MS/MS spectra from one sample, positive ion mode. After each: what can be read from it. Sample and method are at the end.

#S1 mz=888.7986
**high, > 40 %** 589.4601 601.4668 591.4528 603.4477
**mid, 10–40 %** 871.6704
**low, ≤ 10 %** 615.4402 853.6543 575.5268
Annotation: Composition C56H106NO6+; not identified further. This scan alone may not settle the call. Some main peaks are unassigned, so the spectrum may be mixed. Observed at 1668 s.

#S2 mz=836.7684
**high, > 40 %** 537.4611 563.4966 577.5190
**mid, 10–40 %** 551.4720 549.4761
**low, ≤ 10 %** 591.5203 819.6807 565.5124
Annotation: Composition C52H102NO6+; not identified further. Some main peaks are unassigned, so the spectrum may be mixed. Observed at 1670 s.

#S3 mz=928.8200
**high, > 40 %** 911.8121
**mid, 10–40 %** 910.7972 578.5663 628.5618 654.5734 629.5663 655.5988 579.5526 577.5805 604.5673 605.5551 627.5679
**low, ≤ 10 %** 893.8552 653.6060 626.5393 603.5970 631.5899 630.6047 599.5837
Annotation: Best ion formula, uncertain: C59H108NO6+. The selected precursor is its M+2 isotope peak. Observed at 1670 s.

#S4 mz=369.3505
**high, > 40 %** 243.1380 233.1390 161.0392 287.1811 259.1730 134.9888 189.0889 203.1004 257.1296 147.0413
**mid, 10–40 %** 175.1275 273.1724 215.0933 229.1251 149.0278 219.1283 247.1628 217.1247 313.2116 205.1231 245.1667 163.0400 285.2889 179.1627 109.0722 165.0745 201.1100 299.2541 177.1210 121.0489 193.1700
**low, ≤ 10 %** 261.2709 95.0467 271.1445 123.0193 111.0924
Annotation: Composition C27H45+; not identified further. This scan alone may not settle the call. Some main peaks are unassigned, so the spectrum may be mixed. Observed at 1672 s.

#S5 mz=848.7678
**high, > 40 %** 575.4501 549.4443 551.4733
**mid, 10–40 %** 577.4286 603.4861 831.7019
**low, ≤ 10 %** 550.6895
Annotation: Composition C53H102NO6+; not identified further. This scan alone may not settle the call. Some main peaks are unassigned, so the spectrum may be mixed. Observed at 1674 s.

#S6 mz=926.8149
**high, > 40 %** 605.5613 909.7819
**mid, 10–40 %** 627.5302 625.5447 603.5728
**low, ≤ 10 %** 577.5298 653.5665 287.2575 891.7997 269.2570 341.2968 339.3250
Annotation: Composition C59H108NO6+; not identified further. This scan alone may not settle the call. Observed at 1676 s.

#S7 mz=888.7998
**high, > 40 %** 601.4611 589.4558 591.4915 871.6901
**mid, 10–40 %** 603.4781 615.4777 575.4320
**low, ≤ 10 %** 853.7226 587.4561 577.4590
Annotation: Best ion formula, uncertain: C56H106NO6+. Some main peaks are unassigned, so the spectrum may be mixed. Observed at 1676 s.

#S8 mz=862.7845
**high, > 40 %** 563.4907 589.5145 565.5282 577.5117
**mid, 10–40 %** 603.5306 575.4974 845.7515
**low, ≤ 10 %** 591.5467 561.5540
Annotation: Composition C54H104NO6+; not identified further. Observed at 1677 s.

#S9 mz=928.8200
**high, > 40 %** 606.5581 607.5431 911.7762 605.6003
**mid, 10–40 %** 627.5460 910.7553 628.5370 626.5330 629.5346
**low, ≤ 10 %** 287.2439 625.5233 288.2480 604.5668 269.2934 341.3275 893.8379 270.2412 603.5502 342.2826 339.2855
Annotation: Composition C59H108NO6+; not identified further. The selected precursor is its M+2 isotope peak. Confidence 0.90. Observed at 1678 s.

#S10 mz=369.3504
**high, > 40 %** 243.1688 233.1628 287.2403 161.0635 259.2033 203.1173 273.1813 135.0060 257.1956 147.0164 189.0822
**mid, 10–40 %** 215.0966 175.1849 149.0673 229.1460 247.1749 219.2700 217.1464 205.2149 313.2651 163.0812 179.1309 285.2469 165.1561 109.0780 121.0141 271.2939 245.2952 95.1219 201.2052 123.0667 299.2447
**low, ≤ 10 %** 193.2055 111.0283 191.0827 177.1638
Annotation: Composition C27H45+; not identified further. This scan alone may not settle the call. Some main peaks are unassigned, so the spectrum may be mixed. Observed at 1680 s.

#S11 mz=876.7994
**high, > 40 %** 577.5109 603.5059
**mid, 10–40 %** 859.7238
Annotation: Composition C55H106NO6+; not identified further. This scan alone may not settle the call. Observed at 1680 s.

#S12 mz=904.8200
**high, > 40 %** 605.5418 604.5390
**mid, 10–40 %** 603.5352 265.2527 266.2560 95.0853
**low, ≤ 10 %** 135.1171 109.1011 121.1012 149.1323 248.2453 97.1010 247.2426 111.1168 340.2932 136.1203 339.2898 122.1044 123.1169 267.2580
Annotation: Best ion formula, uncertain: C57H108NO6+. The selected precursor is its M+2 isotope peak. Observed at 1682 s.

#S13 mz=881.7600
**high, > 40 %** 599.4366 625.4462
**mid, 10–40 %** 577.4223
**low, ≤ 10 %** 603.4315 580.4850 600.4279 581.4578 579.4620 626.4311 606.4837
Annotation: Composition C55H102NaO6+; not identified further. This scan alone may not settle the call. Some main peaks are unassigned, so the spectrum may be mixed. Observed at 1684 s.

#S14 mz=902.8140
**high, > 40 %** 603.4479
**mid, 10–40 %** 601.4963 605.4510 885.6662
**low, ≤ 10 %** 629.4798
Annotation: Best ion formula, uncertain: C57H108NO6+. This scan alone may not settle the call. Some main peaks are unassigned, so the spectrum may be mixed. Observed at 1686 s.

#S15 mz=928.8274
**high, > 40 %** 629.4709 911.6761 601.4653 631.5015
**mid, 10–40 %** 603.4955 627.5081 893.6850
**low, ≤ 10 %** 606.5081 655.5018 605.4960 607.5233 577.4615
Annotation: Composition C59H110NO6+; not identified further. This scan alone may not settle the call. Some main peaks are unassigned, so the spectrum may be mixed. Observed at 1687 s.

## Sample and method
Species: Homo sapiens
MS platform: LTQ Velos ETD
Clinical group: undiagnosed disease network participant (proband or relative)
Method: LC-MS/MS lipidomics, positive mode
Material: blood plasma
Study: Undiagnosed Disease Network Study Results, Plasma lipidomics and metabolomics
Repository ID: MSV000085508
